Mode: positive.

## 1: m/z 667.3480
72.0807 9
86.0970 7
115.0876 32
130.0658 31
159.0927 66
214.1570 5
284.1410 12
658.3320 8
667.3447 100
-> Small ions: 115.0876 C5H11N2O+, 86.0970 C5H12N+, 72.0807 C4H10N+. Observed at 669 s.

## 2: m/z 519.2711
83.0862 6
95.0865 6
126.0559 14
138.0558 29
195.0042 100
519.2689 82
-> Small ions: 95.0865 C7H11+, 83.0862 C6H11+. Observed at 678 s.

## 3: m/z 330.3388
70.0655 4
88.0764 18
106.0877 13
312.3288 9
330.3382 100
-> Tentative composition C20H44NO2+. Observed at 721 s.
Fragment ions: m/z 70.0655 C4H8N+; m/z 88.0764 C4H10NO+; m/z 106.0877 C4H12NO2+; m/z 312.3288 C20H42NO+ (loss of H2O); m/z 330.3382 precursor
Candidates for C20H43NO2 [M+H]+, with the chance of each: 2-[hexadecyl(2-hydroxyethyl)amino]ethanol, CCCCCCCCCCCCCCCCN(CCO)CCO 0.12; other 0.88

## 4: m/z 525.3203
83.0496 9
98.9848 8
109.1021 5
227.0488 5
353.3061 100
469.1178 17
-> Small ions: 109.1021 C8H13+. Candidate ion formulas, none certain: C25H50O9P+, score 0.22. Observed at 756 s.

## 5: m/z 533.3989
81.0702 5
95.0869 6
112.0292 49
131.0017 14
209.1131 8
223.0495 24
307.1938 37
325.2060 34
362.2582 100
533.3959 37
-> Small ions: 95.0869 C7H11+. Candidate ion formulas, none certain: C28H57N2O5S+, score 0.13. Observed at 854 s.

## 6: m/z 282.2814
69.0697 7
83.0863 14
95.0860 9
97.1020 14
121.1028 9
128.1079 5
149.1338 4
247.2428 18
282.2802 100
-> Tentatively the lipid FA 18:1 amide (C18H35NO, [M+H]+). Observed at 890 s.
Fragment ions: m/z 69.0697 C5H9+; m/z 83.0863 C6H11+; m/z 95.0860 C7H11+; m/z 97.1020 C7H13+; m/z 121.1028 C9H13+; m/z 128.1079 C7H14NO+; m/z 149.1338 C11H17+; m/z 247.2428 C18H31+ (loss of H2O + NH3); m/z 282.2802 precursor

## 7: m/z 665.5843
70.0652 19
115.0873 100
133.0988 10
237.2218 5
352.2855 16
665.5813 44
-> Ion C40H77N2O5+, likely [M+H]+ of C40H76N2O5; structure open. Observed at 1153 s.
Fragment ions: m/z 70.0652 C4H8N+; m/z 115.0873 C5H11N2O+; m/z 133.0988 C5H13N2O2+; m/z 237.2218 C16H29O+; m/z 352.2855 C21H38NO3+; m/z 665.5813 precursor
Candidates for C40H76N2O5 [M+H]+, with the chance of each: CCCCCCCCCC=CCCCCCCCC(=O)OC(CCCCCCCC)CCCCCCC(=O)NC(CCCN)C(=O)O 0.11; CCCCCCCCCCCCCC(CC(=O)NC(CCCN)C(=O)O)OC(=O)CCCCCCCCCC1CC1CCCCCC 0.10; CCCCCCC=CCCCCCCCC(=O)OC(CCCCCCCCCC)CCCCCCCC(=O)NC(CCCN)C(=O)O 0.08; CCCCCCCCC=CCCCC(CCCCCCCC(=O)NC(CCCN)C(=O)O)OC(=O)CCCCCCCCCCCC 0.03; other 0.68

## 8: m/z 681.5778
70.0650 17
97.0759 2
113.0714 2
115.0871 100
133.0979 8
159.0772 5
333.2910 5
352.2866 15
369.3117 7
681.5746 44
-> Tentatively CCCCCCCCCCCCCC(CC(=O)NC(CCCN)C(=O)O)OC(=O)CC(O)CCCCCCCC1CC1CCCCCC or a related isomer (C40H76N2O6, [M+H]+). Likely class: Carboxylic acids and derivatives. Observed at 1313 s.
Fragment ions: m/z 70.0650 C4H8N+; m/z 115.0871 C5H11N2O+; m/z 133.0979 C5H13N2O2+; m/z 159.0772 C6H11N2O3+; m/z 333.2910 C21H37N2O+; m/z 352.2866 C21H38NO3+; m/z 681.5746 precursor
Candidates for C40H76N2O6 [M+H]+, with the chance of each: CCCCCCCCCCCCCC(CC(=O)NC(CCCN)C(=O)O)OC(=O)C(O)CCCCCCCCC1CC1CCCCCC 0.30; CCCCCCCCCCCCCC(CC(=O)NC(CCCN)C(=O)O)OC(=O)CC(O)CCCCCCCC1CC1CCCCCC 0.30; other 0.40

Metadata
Sample origin: Burkholderia cenocepacia
Mass spectrometer: impact II
Time: 48 h
Strain: C5424
Medium: SCFM2
Extract: ethyl acetate liquid-liquid
Treatment: vehicle (DMSO)
Dataset: Burkholderia trimethoprim SCFM2vsLB
Tags: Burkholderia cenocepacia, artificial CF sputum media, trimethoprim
